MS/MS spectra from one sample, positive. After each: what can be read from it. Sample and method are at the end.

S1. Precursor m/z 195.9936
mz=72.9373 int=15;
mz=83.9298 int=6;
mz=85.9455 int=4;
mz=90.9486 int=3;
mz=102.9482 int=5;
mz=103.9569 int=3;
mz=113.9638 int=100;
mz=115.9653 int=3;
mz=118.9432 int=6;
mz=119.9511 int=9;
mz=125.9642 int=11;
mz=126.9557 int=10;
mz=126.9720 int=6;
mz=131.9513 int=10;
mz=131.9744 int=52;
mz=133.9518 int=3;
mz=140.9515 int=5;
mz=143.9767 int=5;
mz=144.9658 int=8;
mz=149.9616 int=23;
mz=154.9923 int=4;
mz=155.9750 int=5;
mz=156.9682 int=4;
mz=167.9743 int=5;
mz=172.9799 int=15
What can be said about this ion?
Reads as inorganic or metal-containing ion. Elutes at 180 s.

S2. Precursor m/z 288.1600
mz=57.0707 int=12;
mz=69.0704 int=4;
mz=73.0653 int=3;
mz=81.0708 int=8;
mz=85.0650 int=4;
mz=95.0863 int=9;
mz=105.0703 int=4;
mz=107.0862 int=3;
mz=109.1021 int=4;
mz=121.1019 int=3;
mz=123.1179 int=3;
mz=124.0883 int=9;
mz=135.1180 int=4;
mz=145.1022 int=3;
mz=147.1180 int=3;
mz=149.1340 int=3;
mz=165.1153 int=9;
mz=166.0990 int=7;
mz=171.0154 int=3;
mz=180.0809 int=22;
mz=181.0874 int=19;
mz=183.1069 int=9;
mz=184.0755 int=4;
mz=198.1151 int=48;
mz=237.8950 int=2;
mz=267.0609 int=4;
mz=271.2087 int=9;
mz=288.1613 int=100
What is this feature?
Fragments: 95.0863 C7H11+, 81.0708 C6H9+, 57.0707 C4H9+. Tentative composition C17H22NO3+. Elutes at 323 s.

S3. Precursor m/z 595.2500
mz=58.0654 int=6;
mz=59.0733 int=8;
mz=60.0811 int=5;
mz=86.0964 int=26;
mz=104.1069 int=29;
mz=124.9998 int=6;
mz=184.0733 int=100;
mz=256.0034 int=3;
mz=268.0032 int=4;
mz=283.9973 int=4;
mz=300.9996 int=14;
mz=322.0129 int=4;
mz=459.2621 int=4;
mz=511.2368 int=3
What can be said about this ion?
By mass alone: 104.1069 C5H14NO+, 86.0964 C5H12N+, 58.0654 C3H8N+. Elutes at 309 s.

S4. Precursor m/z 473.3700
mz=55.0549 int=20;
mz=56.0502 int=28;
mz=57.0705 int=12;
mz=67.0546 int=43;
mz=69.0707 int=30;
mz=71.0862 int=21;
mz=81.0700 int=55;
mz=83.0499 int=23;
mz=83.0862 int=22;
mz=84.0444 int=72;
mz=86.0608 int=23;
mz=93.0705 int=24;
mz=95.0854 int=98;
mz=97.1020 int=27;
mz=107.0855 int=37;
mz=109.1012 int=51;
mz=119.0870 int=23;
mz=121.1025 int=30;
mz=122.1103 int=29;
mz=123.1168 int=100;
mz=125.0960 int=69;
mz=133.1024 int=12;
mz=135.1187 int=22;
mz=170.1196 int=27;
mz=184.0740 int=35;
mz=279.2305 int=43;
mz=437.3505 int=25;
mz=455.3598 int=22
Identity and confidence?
Tentative formulas, best first: C24H49N4O5+ (84% of fragment height). Neutral losses: H2O to 455.3598, 2 H2O to 437.3505. By mass alone: 123.1168 C9H15+, 95.0854 C7H11+, 84.0444 C4H6NO+. Elutes at 322 s.

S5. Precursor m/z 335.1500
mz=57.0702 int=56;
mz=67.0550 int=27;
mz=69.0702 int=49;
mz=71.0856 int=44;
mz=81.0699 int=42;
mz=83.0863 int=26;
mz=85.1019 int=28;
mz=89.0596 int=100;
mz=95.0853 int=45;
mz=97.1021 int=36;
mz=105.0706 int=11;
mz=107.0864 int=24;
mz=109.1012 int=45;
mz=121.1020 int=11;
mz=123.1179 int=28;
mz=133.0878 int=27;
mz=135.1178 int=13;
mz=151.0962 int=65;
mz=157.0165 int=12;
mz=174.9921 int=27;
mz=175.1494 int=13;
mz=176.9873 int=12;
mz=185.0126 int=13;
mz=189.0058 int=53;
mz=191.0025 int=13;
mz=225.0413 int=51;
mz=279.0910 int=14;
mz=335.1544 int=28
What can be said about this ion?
Tentative composition C18H23O6+. This spectrum alone may not be enough to confirm it. Elutes at 331 s.

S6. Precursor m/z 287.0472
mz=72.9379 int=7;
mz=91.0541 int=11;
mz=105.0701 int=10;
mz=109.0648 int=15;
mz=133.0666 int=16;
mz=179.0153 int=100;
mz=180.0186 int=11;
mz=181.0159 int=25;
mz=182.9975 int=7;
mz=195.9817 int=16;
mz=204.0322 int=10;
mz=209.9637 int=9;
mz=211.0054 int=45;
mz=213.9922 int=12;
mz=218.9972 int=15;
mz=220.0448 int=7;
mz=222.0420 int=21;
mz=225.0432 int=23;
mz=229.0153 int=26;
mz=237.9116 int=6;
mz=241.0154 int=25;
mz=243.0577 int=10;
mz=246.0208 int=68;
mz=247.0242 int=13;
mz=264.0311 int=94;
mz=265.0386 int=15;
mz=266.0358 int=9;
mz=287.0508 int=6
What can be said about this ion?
Probably not a sample metabolite as such: iron adduct ion, FeC13H15N2O2+. Elutes at 210 s.

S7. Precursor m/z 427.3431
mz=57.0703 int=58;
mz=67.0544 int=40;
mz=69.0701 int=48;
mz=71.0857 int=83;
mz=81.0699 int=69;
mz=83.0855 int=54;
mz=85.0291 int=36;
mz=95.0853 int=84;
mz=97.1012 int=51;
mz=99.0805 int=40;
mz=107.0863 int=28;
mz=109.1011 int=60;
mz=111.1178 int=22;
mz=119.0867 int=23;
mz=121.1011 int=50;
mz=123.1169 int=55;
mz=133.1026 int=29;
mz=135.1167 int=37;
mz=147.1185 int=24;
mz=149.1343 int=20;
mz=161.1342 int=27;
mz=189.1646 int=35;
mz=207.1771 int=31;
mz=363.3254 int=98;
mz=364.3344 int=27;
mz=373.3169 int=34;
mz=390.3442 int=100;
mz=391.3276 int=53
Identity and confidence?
Neutral losses: CH2O2 + H2O to 363.3254. By mass alone: 95.0853 C7H11+, 81.0699 C6H9+, 71.0857 C5H11+. Elutes at 328 s.

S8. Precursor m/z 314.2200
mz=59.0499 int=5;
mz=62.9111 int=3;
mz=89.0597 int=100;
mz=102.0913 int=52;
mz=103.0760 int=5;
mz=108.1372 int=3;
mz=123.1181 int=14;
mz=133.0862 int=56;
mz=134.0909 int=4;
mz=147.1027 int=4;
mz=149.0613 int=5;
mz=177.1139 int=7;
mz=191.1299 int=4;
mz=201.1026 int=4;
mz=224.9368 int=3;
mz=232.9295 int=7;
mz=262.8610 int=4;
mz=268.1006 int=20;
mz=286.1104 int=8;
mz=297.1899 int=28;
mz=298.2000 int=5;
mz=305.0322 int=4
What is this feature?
By mass alone: 103.0760 C5H11O2+, 89.0597 C4H9O2+, 59.0499 C3H7O+. Elutes at 111 s.

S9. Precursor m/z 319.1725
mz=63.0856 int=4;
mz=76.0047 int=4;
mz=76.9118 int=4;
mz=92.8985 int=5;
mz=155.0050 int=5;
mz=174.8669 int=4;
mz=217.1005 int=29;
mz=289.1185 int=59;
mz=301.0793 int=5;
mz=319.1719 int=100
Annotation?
Ion formula C13H28NaO7+; adduct and structure open. Another ion of the same compound would help confirm this. Elutes at 112 s.

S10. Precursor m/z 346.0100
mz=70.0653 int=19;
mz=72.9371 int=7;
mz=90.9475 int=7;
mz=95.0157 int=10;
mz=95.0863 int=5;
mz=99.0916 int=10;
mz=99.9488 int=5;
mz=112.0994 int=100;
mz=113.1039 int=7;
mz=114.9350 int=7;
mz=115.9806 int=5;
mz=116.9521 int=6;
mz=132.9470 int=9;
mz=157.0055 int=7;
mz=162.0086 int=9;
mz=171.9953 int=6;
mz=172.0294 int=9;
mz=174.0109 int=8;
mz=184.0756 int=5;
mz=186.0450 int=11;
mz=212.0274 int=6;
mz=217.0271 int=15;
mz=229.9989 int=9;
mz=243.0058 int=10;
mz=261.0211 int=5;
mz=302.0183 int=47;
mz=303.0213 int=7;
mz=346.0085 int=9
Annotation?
By mass alone: 99.0916 C5H11N2+, 95.0863 C7H11+, 70.0653 C4H8N+. Elutes at 323 s.

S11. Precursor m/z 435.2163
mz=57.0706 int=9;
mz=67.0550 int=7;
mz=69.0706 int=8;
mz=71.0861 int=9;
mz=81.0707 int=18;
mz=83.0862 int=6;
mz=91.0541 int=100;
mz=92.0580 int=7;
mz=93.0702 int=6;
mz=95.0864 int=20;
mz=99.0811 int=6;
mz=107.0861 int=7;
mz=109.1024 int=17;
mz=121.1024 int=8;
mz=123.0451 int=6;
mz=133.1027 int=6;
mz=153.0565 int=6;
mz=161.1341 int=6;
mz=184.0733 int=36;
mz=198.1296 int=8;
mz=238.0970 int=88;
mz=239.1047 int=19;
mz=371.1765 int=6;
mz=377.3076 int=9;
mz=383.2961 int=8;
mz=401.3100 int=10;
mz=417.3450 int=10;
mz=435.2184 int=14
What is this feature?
By mass alone: 95.0864 C7H11+, 91.0541 C7H7+, 81.0707 C6H9+. Elutes at 319 s.

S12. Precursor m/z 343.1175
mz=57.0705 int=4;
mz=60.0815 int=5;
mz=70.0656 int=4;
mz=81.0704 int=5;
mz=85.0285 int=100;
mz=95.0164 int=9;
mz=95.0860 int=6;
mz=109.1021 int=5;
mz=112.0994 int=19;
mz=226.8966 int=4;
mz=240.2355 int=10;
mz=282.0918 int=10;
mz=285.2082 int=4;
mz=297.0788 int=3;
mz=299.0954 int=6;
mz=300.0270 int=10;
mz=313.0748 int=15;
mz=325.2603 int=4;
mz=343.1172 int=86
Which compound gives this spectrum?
Peaks explained: 95.0860 C7H11+, 85.0285 C4H5O2+, 81.0704 C6H9+. Tentative composition C19H19O6+. Elutes at 260 s.

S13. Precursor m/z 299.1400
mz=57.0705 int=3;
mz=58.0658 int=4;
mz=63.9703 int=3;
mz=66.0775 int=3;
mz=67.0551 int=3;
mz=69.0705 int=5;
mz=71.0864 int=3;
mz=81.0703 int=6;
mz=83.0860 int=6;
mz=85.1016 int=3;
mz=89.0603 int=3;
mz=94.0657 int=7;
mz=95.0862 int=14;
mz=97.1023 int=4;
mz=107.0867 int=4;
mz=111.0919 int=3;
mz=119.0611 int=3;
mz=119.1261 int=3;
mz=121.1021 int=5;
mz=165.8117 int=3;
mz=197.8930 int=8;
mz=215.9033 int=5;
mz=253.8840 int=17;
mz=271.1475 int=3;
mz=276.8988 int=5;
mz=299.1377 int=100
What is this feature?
Tentative composition C17H19N2O3+. This scan alone may not settle the call. Elutes at 227 s.

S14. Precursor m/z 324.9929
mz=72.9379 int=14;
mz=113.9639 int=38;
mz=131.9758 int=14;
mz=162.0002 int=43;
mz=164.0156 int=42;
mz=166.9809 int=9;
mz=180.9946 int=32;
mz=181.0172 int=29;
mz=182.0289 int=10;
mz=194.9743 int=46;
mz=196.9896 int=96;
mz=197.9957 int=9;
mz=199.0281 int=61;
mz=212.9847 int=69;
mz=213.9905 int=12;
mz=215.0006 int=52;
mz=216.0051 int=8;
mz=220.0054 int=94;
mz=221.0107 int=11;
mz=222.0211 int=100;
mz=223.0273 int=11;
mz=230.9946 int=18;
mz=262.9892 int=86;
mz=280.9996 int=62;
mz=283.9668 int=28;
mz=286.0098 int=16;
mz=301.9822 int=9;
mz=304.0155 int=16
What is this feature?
Probably not a sample metabolite as such: iron adduct ion, FeC11H13N2O4S+. Elutes at 115 s.

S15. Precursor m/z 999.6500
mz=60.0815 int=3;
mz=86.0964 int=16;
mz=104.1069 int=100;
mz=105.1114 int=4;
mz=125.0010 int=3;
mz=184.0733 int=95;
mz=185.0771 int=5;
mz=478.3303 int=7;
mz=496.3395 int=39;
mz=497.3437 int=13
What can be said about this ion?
By mass alone: 104.1069 C5H14NO+, 86.0964 C5H12N+. Elutes at 306 s.

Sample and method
Species: Homo sapiens
MS platform: Q Exactive
Preparation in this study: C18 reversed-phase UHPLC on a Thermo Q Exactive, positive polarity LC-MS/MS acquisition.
Material: blood plasma
Method: C18 RP-UHPLC, positive mode, Q Exactive
Dataset: ONR HumanStudy
